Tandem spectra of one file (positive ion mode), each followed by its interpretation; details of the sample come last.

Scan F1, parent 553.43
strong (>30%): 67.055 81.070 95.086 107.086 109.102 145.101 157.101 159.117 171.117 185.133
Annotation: Fragments with one fitting formula: 171.117 C13H15+, 159.117 C12H15+, 157.101 C12H13+, 145.101 C11H13+, 109.102 C8H13+, 107.086 C8H11+, 95.086 C7H11+, 81.070 C6H9+, 67.055 C5H7+. RT = 6.2 min

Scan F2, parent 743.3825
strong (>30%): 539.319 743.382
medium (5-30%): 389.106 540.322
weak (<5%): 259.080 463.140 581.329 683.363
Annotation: Unknown. RT = 5.9 min

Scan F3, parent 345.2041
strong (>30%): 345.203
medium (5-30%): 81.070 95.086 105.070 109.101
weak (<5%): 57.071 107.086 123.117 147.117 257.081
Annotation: Fragments with one fitting formula: 147.117 C11H15+, 123.117 C9H15+, 109.101 C8H13+, 107.086 C8H11+, 105.070 C8H9+, 95.086 C7H11+, 81.070 C6H9+, 57.071 C4H9+. RT = 6.6 min

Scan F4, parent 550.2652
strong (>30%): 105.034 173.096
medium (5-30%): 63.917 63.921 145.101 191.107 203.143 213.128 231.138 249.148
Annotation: Fragments with one fitting formula: 145.101 C11H13+. RT = 4.8 min

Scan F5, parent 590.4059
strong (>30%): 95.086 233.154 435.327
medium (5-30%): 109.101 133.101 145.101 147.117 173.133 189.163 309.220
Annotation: Fragments with one fitting formula: 173.133 C13H17+, 147.117 C11H15+, 145.101 C11H13+, 133.101 C10H13+, 109.101 C8H13+, 95.086 C7H11+. RT = 6.2 min

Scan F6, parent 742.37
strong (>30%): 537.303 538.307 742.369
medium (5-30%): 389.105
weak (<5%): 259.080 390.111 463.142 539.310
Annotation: C35H58NaO15+; most likely C35H58O15 as [M+Na]+. No structure assigned. What was isolated is the M+1 isotope of that ion. Estimated probability 0.89. RT = 5.5 min

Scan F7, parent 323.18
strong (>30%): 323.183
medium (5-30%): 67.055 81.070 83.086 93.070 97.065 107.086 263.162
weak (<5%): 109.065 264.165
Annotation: Fragments with one fitting formula: 109.065 C7H9O+, 107.086 C8H11+, 97.065 C6H9O+, 93.070 C7H9+, 83.086 C6H11+, 81.070 C6H9+, 67.055 C5H7+. RT = 4.9 min

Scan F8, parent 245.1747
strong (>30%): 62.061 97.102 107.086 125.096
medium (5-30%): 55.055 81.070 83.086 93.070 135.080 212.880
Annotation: Fragments with one fitting formula: 125.096 C8H13O+, 97.102 C7H13+, 83.086 C6H11+, 81.070 C6H9+, 55.055 C4H7+. RT = 5.3 min

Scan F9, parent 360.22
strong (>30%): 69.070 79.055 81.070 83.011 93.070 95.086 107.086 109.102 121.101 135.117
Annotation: Fragments with one fitting formula: 135.117 C10H15+, 109.102 C8H13+, 107.086 C8H11+, 95.086 C7H11+, 93.070 C7H9+, 81.070 C6H9+, 79.055 C6H7+, 69.070 C5H9+. RT = 6.2 min

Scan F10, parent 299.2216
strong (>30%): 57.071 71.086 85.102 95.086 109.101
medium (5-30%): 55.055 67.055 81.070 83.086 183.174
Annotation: Fragments with one fitting formula: 109.101 C8H13+, 95.086 C7H11+, 85.102 C6H13+, 83.086 C6H11+, 81.070 C6H9+, 71.086 C5H11+, 67.055 C5H7+, 57.071 C4H9+, 55.055 C4H7+. RT = 6.5 min

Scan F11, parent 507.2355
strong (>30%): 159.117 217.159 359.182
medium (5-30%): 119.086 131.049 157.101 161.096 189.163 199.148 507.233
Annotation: Fragments with one fitting formula: 159.117 C12H15+, 157.101 C12H13+, 119.086 C9H11+. RT = 6.3 min

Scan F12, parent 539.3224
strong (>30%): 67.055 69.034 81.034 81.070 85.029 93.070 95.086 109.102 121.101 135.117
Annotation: Fragments with one fitting formula: 135.117 C10H15+, 109.102 C8H13+, 95.086 C7H11+, 93.070 C7H9+, 85.029 C4H5O2+, 81.070 C6H9+, 81.034 C5H5O+, 69.034 C4H5O+, 67.055 C5H7+. RT = 5.5 min

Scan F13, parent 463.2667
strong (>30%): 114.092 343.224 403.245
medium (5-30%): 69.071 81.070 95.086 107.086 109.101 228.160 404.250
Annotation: Fragments with one fitting formula: 114.092 C6H12NO+, 109.101 C8H13+, 107.086 C8H11+, 95.086 C7H11+, 81.070 C6H9+, 69.071 C5H9+. RT = 6.0 min

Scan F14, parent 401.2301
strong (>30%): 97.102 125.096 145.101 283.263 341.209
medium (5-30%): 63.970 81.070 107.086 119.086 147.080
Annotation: Fragments with one fitting formula: 145.101 C11H13+, 125.096 C8H13O+, 119.086 C9H11+, 107.086 C8H11+, 97.102 C7H13+, 81.070 C6H9+. RT = 6.2 min

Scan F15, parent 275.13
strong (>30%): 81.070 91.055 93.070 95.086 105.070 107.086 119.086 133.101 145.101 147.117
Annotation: Fragments with one fitting formula: 147.117 C11H15+, 145.101 C11H13+, 133.101 C10H13+, 119.086 C9H11+, 107.086 C8H11+, 105.070 C8H9+, 95.086 C7H11+, 93.070 C7H9+, 91.055 C7H7+, 81.070 C6H9+. Often a marker: 91.055 (benzyl or tropylium); isomers are possible. RT = 4.8 min

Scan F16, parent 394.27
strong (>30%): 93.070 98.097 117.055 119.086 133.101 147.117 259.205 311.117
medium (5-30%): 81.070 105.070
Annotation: Fragments with one fitting formula: 147.117 C11H15+, 133.101 C10H13+, 119.086 C9H11+, 117.055 C5H9O3+, 105.070 C8H9+, 98.097 C6H12N+, 93.070 C7H9+, 81.070 C6H9+. RT = 6.4 min

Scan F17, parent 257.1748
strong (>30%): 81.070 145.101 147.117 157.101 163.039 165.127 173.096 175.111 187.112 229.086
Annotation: Fragments with one fitting formula: 81.070 C6H9+. RT = 4.7 min

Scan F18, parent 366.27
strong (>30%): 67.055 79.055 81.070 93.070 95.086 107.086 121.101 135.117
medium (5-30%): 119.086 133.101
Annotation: Fragments with one fitting formula: 135.117 C10H15+, 133.101 C10H13+, 119.086 C9H11+, 107.086 C8H11+, 95.086 C7H11+, 93.070 C7H9+, 81.070 C6H9+, 79.055 C6H7+, 67.055 C5H7+. RT = 6.4 min

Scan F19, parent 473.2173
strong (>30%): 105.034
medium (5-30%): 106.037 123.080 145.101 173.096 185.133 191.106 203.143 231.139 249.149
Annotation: Fragments with one fitting formula: 145.101 C11H13+, 123.080 C8H11O+. RT = 4.8 min

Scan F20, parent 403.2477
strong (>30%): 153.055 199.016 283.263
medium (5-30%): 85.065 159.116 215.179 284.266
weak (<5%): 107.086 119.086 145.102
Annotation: Fragments with one fitting formula: 153.055 C8H9O3+, 85.065 C5H9O+. RT = 6.1 min

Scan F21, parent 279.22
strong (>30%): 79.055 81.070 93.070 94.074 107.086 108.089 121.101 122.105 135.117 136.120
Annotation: Fragments with one fitting formula: 79.055 C6H7+. RT = 6.2 min

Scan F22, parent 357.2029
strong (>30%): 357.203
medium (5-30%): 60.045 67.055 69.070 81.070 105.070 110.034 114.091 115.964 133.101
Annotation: Fragments with one fitting formula: 133.101 C10H13+, 114.091 C6H12NO+, 105.070 C8H9+, 81.070 C6H9+, 69.070 C5H9+, 67.055 C5H7+, 60.045 C2H6NO+. RT = 5.6 min

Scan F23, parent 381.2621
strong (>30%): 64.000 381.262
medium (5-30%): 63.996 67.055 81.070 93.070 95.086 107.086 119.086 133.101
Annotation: Fragments with one fitting formula: 119.086 C9H11+, 107.086 C8H11+, 95.086 C7H11+, 93.070 C7H9+, 81.070 C6H9+, 67.055 C5H7+. RT = 5.2 min

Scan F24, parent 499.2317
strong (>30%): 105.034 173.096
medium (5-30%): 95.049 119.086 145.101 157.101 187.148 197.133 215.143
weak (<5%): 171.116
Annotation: Fragments with one fitting formula: 157.101 C12H13+, 119.086 C9H11+, 95.049 C6H7O+. RT = 5.6 min

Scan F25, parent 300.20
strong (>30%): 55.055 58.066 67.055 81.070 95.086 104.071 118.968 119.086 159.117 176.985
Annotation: Fragments with one fitting formula: 104.071 C4H10NO2+, 95.086 C7H11+, 81.070 C6H9+, 67.055 C5H7+, 58.066 C3H8N+, 55.055 C4H7+. RT = 6.2 min

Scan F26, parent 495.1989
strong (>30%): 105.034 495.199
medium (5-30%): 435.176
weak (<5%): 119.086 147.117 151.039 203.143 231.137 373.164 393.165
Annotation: Fragments with one fitting formula: 147.117 C11H15+, 119.086 C9H11+. RT = 5.4 min

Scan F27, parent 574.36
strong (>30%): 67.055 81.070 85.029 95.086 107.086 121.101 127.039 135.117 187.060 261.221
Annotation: Fragments with one fitting formula: 135.117 C10H15+, 127.039 C6H7O3+, 107.086 C8H11+, 95.086 C7H11+, 85.029 C4H5O2+, 81.070 C6H9+, 67.055 C5H7+. RT = 6.2 min

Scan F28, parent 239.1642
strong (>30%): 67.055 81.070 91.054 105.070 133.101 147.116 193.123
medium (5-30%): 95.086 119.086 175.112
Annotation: Fragments with one fitting formula: 147.116 C11H15+, 133.101 C10H13+, 119.086 C9H11+, 105.070 C8H9+, 95.086 C7H11+, 91.054 C7H7+, 81.070 C6H9+, 67.055 C5H7+. Often a marker: 91.054 (benzyl or tropylium); isomers are possible. RT = 4.7 min

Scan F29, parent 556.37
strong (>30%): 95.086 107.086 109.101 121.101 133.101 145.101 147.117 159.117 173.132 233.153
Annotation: C32H52NaO6+; most likely C32H52O6 as [M+Na]+. No structure assigned. What was isolated is the M+1 isotope of that ion. Estimated probability 0.91. RT = 6.2 min

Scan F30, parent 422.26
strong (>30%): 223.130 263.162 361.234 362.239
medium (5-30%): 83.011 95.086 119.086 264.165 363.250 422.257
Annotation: Tentative composition C24H37O6+. What was isolated is the M+1 isotope of that ion. RT = 5.5 min

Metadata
Sample origin: Euphorbiaceae
Acquired on: Q-Exactive Plus
Preparation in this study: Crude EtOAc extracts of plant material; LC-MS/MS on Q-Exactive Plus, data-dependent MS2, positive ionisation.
Material: plant crude extract
Setting: New Caledonia
Extract: ethyl acetate
Method: Q-Exactive Plus, ddMS2, positive mode
Project: New Caledonian Euphorbiaceae part2
